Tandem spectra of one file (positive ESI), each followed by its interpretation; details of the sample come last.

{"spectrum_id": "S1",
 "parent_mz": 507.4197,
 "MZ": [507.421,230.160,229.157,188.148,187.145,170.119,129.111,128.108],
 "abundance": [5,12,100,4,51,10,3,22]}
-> Candidate ion formulas, none certain: C30H55N2O4+ (76% of fragment height). If C30H55N2O4+: fragment formulas: 229.157 C11H21N2O3+, 187.145 C9H19N2O2+, 170.119 C9H16NO2+, 128.108 C7H14NO+. Retention 9.3 min.

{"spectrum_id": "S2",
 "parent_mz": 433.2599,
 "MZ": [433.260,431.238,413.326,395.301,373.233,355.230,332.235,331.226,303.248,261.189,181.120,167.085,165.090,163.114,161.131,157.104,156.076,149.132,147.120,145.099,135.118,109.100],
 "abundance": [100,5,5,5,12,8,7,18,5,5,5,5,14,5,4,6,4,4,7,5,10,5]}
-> Ion formula probably C23H38NaO6+. Estimated probability 0.52. Retention 9.0 min.
Peak formulas, by exact mass: 433.260 precursor; 355.230 C23H31O3+ (loss of H7NaO3); 181.120 C9H18NaO2+; 165.090 C8H14NaO2+; 149.132 C11H17+; 135.118 C10H15+

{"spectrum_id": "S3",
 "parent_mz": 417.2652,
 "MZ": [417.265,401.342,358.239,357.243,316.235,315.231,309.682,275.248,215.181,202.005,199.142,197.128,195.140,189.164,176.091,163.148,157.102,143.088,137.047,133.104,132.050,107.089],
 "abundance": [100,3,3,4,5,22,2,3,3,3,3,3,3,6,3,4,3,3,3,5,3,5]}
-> Ion formula probably C25H37O5+. Retention 9.1 min.

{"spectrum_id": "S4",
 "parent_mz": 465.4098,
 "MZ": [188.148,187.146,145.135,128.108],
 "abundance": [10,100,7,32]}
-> Candidate ion formulas, none certain: C28H53N2O3+ (81% of fragment height). Retention 8.9 min.

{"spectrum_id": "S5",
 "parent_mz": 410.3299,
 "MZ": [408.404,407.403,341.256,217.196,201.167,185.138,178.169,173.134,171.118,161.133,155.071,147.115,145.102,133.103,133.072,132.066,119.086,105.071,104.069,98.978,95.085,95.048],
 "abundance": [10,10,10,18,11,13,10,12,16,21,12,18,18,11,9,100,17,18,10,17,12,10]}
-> Ion formula probably C24H44NO4+. Estimated probability 0.54. Retention 9.2 min.
Peak formulas, by exact mass: 217.196 C16H25+; 173.134 C13H17+; 171.118 C13H15+; 161.133 C12H17+; 155.071 C8H11O3+; 145.102 C11H13+; 133.103 C10H13+; 132.066 C5H10NO3+; 119.086 C9H11+; 105.071 C8H9+; 95.085 C7H11+

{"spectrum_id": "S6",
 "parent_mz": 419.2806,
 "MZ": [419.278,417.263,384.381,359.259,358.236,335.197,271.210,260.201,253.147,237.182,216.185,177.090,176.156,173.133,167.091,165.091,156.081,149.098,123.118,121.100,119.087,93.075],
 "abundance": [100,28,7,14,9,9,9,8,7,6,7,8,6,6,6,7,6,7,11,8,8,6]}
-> Neutral losses: C2H4O2 to 359.259. Fragments with one fitting formula: 156.081 C11H10N+, 123.118 C9H15+, 119.087 C9H11+. Retention 9.3 min.

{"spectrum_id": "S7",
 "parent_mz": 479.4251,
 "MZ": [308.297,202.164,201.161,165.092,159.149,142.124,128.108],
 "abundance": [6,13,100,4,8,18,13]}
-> Ion formula probably C29H55N2O3+. Estimated probability 0.72. Retention 9.1 min.
Peak formulas, by exact mass: 308.297 C20H38NO+; 201.161 C10H21N2O2+; 165.092 C10H13O2+; 159.149 C8H19N2O+; 142.124 C8H16NO+; 128.108 C7H14NO+

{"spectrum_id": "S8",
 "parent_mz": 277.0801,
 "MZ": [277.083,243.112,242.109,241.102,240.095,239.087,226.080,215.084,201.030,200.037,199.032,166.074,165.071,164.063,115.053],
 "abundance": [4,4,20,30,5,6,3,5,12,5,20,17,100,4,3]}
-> [M+H-H2O]+ of C19H15ClO; a weak lead is (2-Chlorophenyl)diphenylmethanol, OC(c1ccccc1)(c1ccccc1)c1ccccc1Cl or something close to it. Estimated probability 0.52. Retention 9.0 min.
Structure candidates for C19H15ClO [M+H-H2O]+, most likely first: (2-Chlorophenyl)diphenylmethanol, OC(c1ccccc1)(c1ccccc1)c1ccccc1Cl 43%; none of these 57%
Peak formulas, by exact mass: 241.102 C19H13+ (loss of HCl); 199.032 C13H8Cl+ (loss of C6H6); 165.071 C13H9+

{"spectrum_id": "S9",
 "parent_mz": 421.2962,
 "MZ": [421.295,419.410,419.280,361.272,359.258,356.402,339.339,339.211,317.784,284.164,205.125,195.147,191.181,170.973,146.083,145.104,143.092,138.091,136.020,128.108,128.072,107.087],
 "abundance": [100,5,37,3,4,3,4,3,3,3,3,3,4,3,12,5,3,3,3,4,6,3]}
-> Fragments with one fitting formula: 143.092 C5H11N4O+, 128.072 C6H10NO2+, 107.087 C8H11+. Retention 9.2 min.

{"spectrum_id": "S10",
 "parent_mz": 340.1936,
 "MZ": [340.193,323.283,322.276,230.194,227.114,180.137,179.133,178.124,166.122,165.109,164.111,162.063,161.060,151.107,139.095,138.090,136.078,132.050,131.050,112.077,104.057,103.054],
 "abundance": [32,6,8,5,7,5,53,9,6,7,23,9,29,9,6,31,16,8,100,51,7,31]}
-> Ion formula probably C21H26NO3+. This scan alone may not settle the call. Estimated probability 0.85. Retention 9.2 min.
Peak formulas, by exact mass: 340.193 precursor; 178.124 C11H16NO+; 166.122 C10H16NO+; 161.060 C10H9O2+; 131.050 C9H7O+; 112.077 C6H10NO+; 103.054 C8H7+

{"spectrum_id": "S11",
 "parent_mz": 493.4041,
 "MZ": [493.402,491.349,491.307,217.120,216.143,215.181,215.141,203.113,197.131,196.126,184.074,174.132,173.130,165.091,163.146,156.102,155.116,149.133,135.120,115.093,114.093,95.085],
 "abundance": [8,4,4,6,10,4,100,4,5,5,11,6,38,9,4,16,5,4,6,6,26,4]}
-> Fragments with one fitting formula: 114.093 C6H12NO+. Candidate ion formulas, none certain: C29H53N2O4+ (70% of fragment height). Retention 9.3 min.

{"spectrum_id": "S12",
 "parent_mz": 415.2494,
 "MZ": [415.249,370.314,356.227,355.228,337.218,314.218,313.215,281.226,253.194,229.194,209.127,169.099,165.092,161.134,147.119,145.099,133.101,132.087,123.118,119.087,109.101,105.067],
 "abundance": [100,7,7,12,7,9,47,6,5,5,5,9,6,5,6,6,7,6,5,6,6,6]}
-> Ion formula probably C23H36NaO5+. The call may need more than this one scan. Estimated probability 0.54. Retention 9.3 min.
Peak formulas, by exact mass: 415.249 precursor; 165.092 C10H13O2+; 161.134 C12H17+; 147.119 C11H15+; 133.101 C10H13+; 123.118 C9H15+; 119.087 C9H11+; 109.101 C8H13+

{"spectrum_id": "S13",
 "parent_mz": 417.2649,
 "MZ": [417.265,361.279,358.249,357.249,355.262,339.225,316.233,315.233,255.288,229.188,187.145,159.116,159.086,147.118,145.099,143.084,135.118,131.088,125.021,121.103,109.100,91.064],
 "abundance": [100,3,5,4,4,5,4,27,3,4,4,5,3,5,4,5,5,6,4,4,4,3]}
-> Ion formula probably C25H37O5+. This scan alone may not settle the call. Retention 9.1 min.

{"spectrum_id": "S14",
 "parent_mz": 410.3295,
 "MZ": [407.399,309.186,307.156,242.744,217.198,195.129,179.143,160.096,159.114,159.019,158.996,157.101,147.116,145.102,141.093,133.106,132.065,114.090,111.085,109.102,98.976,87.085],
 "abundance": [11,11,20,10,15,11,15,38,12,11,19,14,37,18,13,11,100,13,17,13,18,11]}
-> Ion formula probably C24H44NO4+. Retention 9.2 min.

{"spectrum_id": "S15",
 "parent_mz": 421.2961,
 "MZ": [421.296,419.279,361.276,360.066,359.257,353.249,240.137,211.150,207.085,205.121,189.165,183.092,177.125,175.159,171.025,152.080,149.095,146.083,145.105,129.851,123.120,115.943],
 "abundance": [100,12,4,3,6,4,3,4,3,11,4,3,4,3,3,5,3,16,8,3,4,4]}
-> Neutral losses: C2H4O2 to 361.276. Retention 9.2 min.

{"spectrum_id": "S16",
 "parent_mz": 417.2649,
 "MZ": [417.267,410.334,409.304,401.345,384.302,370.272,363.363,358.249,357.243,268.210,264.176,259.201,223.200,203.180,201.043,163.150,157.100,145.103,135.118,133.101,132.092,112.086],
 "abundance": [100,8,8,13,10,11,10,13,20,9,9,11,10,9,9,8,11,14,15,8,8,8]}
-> Ion formula probably C25H37O5+. This scan alone may not settle the call. Retention 9.0 min.

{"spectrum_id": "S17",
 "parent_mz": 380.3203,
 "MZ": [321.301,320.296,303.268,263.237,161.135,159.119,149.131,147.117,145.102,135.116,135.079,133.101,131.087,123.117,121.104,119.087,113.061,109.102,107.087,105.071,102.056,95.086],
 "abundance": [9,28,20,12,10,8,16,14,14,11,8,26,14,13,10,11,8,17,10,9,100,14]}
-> C23H42NO3+; most likely C23H41NO3 as [M+H]+. No structure assigned. Estimated probability 0.73. Retention 9.3 min.
Peak formulas, by exact mass: 320.296 C21H38NO+ (loss of C2H4O2); 303.268 C21H35O+ (loss of C2H7NO2); 263.237 C18H31O+; 147.117 C11H15+; 145.102 C11H13+; 135.116 C10H15+; 133.101 C10H13+; 131.087 C10H11+; 123.117 C9H15+; 119.087 C9H11+; 113.061 C6H9O2+; 109.102 C8H13+; 107.087 C8H11+; 105.071 C8H9+; 102.056 C4H8NO2+; 95.086 C7H11+

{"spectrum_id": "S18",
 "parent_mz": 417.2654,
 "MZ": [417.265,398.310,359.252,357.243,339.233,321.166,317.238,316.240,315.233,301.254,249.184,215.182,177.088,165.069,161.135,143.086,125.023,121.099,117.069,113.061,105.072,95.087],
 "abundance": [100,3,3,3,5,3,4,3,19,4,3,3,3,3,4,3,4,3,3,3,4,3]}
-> Ion formula probably C25H37O5+. Retention 9.1 min.

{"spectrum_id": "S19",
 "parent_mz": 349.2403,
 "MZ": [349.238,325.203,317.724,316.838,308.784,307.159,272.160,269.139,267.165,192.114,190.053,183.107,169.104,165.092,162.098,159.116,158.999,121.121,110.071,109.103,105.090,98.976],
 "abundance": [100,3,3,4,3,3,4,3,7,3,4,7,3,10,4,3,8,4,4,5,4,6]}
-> Ion formula probably C21H33O4+. Retention 9.1 min.

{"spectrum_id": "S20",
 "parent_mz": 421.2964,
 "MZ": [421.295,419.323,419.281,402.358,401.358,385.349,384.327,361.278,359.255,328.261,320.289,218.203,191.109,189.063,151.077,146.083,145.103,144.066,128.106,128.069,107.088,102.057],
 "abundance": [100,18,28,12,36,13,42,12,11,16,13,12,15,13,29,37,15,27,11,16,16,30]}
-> Fragments with one fitting formula: 102.057 C4H8NO2+. Retention 8.9 min.

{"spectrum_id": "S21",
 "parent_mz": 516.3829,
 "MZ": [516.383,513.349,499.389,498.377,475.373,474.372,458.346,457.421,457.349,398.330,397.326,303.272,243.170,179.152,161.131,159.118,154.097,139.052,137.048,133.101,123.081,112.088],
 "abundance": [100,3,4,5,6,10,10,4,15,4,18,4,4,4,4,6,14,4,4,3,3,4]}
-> Neutral losses: C2H2O to 474.372. Fragments with one fitting formula: 159.118 C12H15+. Retention 9.3 min.

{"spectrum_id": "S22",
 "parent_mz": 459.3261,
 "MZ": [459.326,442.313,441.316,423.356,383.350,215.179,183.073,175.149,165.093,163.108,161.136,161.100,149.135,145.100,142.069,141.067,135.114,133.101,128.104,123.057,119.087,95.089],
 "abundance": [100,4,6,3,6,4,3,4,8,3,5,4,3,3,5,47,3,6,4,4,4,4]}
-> Ion formula probably C27H43N2O4+. This scan alone may not settle the call. Estimated probability 0.77. Retention 8.9 min.
Peak formulas, by exact mass: 459.326 precursor; 441.316 C27H41N2O3+ (loss of H2O); 215.179 C16H23+; 175.149 C13H19+; 165.093 C10H13O2+; 163.108 C6H15N2O3+; 149.135 C11H17+; 141.067 C6H9N2O2+; 135.114 C5H15N2O2+; 133.101 C10H13+; 123.057 C6H7N2O+; 119.087 C9H11+

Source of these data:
Listed for the study as a whole: Homo sapiens, Rattus norvegicus
Acquired on: maXis
Preparation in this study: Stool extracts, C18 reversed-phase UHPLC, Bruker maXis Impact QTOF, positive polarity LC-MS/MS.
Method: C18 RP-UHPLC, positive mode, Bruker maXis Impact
Material: stool
Dataset: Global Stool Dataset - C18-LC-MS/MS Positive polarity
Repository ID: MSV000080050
